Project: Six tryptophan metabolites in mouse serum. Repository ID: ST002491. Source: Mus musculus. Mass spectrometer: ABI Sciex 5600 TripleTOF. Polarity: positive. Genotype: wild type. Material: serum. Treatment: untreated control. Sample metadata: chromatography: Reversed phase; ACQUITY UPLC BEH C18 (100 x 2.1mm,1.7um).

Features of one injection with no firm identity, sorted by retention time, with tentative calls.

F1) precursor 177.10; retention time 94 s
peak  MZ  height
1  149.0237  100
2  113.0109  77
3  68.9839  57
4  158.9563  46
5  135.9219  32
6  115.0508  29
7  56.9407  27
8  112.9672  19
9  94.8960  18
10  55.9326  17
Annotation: Reads as inorganic or metal-containing ion. A better scan would help confirm this. (p = 0.78)

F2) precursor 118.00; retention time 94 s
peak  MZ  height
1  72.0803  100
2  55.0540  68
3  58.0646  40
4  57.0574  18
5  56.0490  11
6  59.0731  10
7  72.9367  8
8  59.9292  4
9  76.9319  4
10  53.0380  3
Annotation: Reads as inorganic or metal-containing ion. A better scan would help confirm this. (p = 0.78)

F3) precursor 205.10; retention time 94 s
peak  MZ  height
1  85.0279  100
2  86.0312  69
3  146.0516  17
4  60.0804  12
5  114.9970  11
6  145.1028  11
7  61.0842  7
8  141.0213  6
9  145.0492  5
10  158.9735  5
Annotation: Reads as inorganic or metal-containing ion. A better scan would help confirm this. (p = 0.78)

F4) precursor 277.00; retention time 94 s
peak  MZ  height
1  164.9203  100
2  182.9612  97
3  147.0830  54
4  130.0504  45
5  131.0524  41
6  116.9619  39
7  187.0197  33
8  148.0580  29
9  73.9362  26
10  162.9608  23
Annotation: Reads as inorganic or metal-containing ion. A better scan would help confirm this. (p = 0.78)

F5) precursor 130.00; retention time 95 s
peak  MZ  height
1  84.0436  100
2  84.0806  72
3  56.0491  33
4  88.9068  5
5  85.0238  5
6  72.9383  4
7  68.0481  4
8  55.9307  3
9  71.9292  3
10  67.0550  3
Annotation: Reads as inorganic or metal-containing ion. A better scan would help confirm this. (p = 0.78)

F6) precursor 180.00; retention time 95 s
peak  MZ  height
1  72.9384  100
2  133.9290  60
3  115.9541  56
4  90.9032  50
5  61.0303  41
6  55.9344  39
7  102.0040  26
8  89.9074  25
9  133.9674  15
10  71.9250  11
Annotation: Reads as inorganic or metal-containing ion. (p = 0.80)

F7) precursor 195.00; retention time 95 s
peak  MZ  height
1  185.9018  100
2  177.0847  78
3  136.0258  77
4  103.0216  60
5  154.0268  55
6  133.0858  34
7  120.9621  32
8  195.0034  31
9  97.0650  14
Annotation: No annotation.

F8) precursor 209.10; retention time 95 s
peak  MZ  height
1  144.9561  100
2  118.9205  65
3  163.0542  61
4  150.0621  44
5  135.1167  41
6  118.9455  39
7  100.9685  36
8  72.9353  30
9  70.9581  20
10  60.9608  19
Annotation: Reads as inorganic or metal-containing ion. A better scan would help confirm this. (p = 0.78)

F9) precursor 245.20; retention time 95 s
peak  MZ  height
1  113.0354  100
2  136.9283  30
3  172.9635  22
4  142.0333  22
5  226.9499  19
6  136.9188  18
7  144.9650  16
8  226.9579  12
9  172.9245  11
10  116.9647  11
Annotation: Reads as inorganic or metal-containing ion. A better scan would help confirm this. (p = 0.78)

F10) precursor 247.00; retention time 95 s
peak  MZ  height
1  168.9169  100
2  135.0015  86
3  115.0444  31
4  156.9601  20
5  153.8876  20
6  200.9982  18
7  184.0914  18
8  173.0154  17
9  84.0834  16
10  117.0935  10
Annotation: Reads as inorganic or metal-containing ion. A better scan would help confirm this. (p = 0.78)

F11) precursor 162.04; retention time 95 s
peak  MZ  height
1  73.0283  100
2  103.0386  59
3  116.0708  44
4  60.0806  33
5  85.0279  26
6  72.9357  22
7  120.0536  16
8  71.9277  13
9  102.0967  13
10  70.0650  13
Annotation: No confident match or formula.

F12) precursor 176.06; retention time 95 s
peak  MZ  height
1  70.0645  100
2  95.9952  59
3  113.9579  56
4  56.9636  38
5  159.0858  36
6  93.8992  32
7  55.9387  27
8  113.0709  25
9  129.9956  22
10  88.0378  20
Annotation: Reads as inorganic or metal-containing ion. A better scan would help confirm this. (p = 0.78)

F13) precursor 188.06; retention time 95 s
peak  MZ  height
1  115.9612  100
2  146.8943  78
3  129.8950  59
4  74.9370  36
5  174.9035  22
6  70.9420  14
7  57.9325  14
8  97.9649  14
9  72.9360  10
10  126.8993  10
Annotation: Reads as inorganic or metal-containing ion. (p = 0.80)

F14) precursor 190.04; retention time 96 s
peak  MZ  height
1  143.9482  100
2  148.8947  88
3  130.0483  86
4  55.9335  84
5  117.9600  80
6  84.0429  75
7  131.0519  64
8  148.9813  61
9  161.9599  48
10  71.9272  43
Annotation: Reads as inorganic or metal-containing ion. A better scan would help confirm this. (p = 0.78)

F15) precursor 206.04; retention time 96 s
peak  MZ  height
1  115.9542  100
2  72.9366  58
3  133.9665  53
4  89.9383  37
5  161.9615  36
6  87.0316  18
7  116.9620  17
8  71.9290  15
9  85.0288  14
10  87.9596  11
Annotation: Reads as inorganic or metal-containing ion. (p = 0.80)

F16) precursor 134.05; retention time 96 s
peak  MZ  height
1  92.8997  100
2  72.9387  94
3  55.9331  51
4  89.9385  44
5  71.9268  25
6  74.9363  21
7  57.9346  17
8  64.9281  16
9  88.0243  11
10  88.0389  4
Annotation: Reads as inorganic or metal-containing ion. (p = 0.80)

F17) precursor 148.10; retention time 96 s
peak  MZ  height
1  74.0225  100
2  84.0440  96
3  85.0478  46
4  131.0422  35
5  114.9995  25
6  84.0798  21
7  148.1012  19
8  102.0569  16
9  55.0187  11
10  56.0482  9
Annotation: Reads as inorganic or metal-containing ion. A better scan would help confirm this. (p = 0.78)

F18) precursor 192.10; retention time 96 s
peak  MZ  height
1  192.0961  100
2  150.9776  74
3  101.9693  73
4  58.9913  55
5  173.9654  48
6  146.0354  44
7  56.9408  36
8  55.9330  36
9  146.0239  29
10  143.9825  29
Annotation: Reads as inorganic or metal-containing ion. A better scan would help confirm this. (p = 0.78)

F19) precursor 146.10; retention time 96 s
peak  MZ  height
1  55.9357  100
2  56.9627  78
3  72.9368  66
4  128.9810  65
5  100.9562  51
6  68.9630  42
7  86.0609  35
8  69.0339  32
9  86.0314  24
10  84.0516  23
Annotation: Reads as inorganic or metal-containing ion. A better scan would help confirm this. (p = 0.78)

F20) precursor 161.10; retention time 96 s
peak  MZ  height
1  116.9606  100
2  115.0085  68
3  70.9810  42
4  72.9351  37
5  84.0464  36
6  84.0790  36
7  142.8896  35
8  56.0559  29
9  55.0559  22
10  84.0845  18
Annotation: Reads as inorganic or metal-containing ion. A better scan would help confirm this. (p = 0.78) The spectrum may be mixed.

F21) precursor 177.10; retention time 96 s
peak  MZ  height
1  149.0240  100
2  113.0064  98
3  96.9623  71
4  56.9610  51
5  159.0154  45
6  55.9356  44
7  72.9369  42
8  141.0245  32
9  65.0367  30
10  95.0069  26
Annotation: Reads as inorganic or metal-containing ion. A better scan would help confirm this. (p = 0.78)

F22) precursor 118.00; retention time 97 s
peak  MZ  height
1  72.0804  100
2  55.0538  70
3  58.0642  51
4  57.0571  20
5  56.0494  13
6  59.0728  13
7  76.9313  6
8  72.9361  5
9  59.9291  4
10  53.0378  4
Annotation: Reads as inorganic or metal-containing ion. A better scan would help confirm this. (p = 0.78)

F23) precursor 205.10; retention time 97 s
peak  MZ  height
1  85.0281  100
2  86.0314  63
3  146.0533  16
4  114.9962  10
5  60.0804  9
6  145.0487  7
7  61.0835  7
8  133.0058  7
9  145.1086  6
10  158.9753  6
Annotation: Reads as inorganic or metal-containing ion. A better scan would help confirm this. (p = 0.78)

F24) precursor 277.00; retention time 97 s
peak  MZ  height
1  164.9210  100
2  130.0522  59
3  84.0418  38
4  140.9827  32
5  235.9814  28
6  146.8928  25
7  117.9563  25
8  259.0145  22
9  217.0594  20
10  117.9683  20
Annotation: Reads as inorganic or metal-containing ion. A better scan would help confirm this. (p = 0.78)

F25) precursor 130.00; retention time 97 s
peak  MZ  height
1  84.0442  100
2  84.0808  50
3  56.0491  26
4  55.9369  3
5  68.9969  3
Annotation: Reads as inorganic or metal-containing ion. A better scan would help confirm this. (p = 0.78)

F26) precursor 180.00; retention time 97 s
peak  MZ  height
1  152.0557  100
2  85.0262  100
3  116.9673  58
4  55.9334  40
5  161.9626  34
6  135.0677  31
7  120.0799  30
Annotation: Reads as inorganic or metal-containing ion. A better scan would help confirm this. (p = 0.78)

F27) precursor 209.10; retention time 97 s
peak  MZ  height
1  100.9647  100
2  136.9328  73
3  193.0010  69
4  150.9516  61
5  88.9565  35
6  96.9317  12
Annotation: Reads as inorganic or metal-containing ion. A better scan would help confirm this. (p = 0.78)

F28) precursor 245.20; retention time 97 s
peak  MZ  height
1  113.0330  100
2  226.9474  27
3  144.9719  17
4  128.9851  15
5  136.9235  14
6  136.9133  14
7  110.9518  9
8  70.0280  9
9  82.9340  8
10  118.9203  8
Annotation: Reads as inorganic or metal-containing ion. A better scan would help confirm this. (p = 0.78)

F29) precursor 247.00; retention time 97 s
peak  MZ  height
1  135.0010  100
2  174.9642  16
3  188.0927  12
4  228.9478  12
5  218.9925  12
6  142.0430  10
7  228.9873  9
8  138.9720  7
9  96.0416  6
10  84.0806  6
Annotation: Reads as inorganic or metal-containing ion. A better scan would help confirm this. (p = 0.78)

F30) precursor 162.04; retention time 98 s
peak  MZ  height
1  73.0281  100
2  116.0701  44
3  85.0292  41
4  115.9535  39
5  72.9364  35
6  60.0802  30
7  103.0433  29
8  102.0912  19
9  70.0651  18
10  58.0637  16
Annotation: No confident match or formula. The spectrum may be mixed.
